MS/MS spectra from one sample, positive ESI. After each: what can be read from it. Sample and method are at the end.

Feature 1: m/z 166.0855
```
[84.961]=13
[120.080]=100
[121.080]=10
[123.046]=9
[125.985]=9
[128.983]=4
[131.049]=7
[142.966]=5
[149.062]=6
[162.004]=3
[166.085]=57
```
Likely formula C9H11NO2 ([M+H]+, ion C9H12NO2+). A better scan would help confirm this. (p = 0.87). Retention time: 2.1 min.
Annotated peaks: m/z 120.080 C8H10N+; m/z 131.049 C9H7O+; m/z 166.085 precursor
Structure candidates for C9H11NO2 [M+H]+, most likely first: Phenylalanine, NC(Cc1ccccc1)C(=O)O: 19%; other: 81%

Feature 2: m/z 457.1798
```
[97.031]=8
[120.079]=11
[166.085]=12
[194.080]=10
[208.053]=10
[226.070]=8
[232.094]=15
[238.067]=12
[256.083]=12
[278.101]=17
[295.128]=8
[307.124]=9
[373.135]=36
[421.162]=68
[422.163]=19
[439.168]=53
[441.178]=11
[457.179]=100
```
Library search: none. No formula scored well. Mass differences fit H2O to 439.168, C6H10O5 to 295.128. Retention time: 2.1 min.

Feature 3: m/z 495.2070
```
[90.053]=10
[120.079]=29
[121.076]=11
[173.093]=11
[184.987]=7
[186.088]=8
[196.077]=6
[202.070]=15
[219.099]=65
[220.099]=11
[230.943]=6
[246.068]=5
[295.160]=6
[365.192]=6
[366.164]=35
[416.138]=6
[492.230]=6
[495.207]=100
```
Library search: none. No formula scored well. Mass differences fit C5H7NO3 to 366.164. Small ions: 90.053 C3H8NO2+. Retention time: 2.2 min.

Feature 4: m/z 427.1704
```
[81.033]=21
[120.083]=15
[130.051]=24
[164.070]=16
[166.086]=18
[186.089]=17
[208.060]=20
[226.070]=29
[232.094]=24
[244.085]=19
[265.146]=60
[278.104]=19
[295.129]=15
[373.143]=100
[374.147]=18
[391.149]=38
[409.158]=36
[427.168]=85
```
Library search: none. No formula scored well. Mass differences fit H2O to 409.158, 2 H2O to 391.149, C5H8O4 to 295.129. Retention time: 2.2 min.

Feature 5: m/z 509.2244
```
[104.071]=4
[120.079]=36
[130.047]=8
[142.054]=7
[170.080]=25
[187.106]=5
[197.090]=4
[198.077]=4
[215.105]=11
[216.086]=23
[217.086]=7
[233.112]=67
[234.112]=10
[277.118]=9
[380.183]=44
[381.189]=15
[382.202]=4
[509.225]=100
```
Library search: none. No formula scored well. Mass differences fit C5H7NO3 to 380.183. Small ions: 104.071 C4H10NO2+. Retention time: 2.4 min.

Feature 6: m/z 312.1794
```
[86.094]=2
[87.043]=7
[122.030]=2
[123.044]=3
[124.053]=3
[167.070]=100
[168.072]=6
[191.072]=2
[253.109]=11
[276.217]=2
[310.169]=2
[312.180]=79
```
Best ion formula, uncertain: C16H26NO5+. A better scan would help confirm this. (p = 0.76). Retention time: 2.4 min.
Annotated peaks: m/z 87.043 C4H7O2+; m/z 167.070 C9H11O3+; m/z 312.180 precursor

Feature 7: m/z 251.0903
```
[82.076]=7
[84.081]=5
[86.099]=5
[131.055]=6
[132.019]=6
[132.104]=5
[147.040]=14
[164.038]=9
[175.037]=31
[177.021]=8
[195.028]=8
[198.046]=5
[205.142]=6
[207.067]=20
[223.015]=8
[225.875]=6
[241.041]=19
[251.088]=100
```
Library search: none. No formula scored well. Mass differences fit C4H8 to 195.028. Small ions: 84.081 C5H10N+. Often a marker: 84.081 (lysine or pipecolate immonium); isomers are possible. Retention time: 2.6 min.

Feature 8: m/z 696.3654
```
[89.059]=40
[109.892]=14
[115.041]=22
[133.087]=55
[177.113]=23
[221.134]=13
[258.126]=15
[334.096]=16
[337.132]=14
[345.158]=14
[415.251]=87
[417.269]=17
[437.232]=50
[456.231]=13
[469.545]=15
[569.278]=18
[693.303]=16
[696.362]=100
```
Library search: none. No formula scored well. Small ions: 89.059 C4H9O2+. Often a marker: 89.059 (polyethylene glycol unit); isomers are possible. Retention time: 2.6 min.

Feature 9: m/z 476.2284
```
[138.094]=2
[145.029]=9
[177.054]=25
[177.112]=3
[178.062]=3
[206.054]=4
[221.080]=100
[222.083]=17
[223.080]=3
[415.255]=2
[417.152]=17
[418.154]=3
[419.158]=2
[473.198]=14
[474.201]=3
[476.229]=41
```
Best ion formula, uncertain: C25H34NO8+. (p = 0.62). Retention time: 2.7 min.
Annotated peaks: m/z 145.029 C9H5O2+; m/z 177.054 C10H9O3+; m/z 221.080 C12H13O4+; m/z 417.152 C22H25O8+; m/z 476.229 precursor

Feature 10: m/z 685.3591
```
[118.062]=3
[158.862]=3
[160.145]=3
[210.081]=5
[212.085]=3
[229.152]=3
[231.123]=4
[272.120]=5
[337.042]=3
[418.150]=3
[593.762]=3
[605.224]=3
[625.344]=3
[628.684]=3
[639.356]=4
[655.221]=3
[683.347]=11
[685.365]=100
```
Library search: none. No formula scored well. Small ions: 160.145 C7H18N3O+. Retention time: 3.3 min.

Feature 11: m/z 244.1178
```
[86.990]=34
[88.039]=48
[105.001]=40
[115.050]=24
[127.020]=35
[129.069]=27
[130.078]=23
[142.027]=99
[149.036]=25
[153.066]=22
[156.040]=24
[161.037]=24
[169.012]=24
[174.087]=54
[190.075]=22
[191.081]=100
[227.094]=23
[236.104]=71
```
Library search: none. No formula scored well. Small ions: 88.039 C3H6NO2+. Retention time: 4.0 min.

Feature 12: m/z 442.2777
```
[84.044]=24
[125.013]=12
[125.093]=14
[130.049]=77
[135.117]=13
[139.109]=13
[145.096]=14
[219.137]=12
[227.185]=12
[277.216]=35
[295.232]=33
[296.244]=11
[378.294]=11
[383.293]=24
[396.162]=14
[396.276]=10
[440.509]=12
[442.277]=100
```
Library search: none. No formula scored well. Small ions: 145.096 C6H13N2O2+, 135.117 C10H15+, 130.049 C5H8NO3+, 84.044 C4H6NO+. Often a marker: 84.044 (glutamate or glutamine fragment); isomers are possible. Retention time: 4.7 min.

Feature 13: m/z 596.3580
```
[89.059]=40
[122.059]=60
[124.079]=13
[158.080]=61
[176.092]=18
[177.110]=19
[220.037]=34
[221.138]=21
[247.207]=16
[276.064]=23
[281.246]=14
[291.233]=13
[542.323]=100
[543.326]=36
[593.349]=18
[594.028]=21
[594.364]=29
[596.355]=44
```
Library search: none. No formula scored well. Mass differences fit 3 H2O to 542.323. Small ions: 89.059 C4H9O2+. Often a marker: 89.059 (polyethylene glycol unit); isomers are possible. Retention time: 6.1 min.

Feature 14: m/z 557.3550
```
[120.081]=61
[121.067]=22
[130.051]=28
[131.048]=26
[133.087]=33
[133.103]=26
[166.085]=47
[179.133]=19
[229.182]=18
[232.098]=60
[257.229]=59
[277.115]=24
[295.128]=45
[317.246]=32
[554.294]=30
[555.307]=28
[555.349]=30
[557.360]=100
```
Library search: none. No formula scored well. Small ions: 120.081 C8H10N+. Often a marker: 120.081 (phenylalanine immonium); isomers are possible. Retention time: 6.5 min.

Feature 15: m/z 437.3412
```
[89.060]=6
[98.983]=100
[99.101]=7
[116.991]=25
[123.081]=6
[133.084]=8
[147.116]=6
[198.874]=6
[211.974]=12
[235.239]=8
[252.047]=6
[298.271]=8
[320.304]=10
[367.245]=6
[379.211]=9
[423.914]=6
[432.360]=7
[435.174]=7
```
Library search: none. No formula scored well. Small ions: 147.116 C11H15+, 123.081 C8H11O+, 89.060 C4H9O2+. Retention time: 7.7 min.

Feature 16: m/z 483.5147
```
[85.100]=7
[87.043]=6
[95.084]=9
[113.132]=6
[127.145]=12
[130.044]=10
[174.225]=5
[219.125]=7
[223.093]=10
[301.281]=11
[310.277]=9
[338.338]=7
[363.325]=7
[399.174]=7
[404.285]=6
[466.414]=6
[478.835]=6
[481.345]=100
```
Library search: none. No formula scored well. Small ions: 113.132 C8H17+, 87.043 C4H7O2+, 85.100 C6H13+. Retention time: 7.8 min.

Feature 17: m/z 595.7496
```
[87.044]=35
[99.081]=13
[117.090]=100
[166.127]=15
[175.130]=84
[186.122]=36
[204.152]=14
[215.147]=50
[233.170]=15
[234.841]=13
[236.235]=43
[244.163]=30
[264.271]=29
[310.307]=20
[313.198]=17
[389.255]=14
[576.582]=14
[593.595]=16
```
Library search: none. No formula scored well. Small ions: 99.081 C6H11O+, 87.044 C4H7O2+. Retention time: 9.2 min.

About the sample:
Source: Homo sapiens
Mass spectrometer: maXis
Study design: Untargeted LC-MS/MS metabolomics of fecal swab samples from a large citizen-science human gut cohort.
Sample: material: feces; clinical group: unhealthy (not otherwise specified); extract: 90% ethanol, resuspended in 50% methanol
Data set: AmericanGut3K dataset
Keywords: Fecal
Accession: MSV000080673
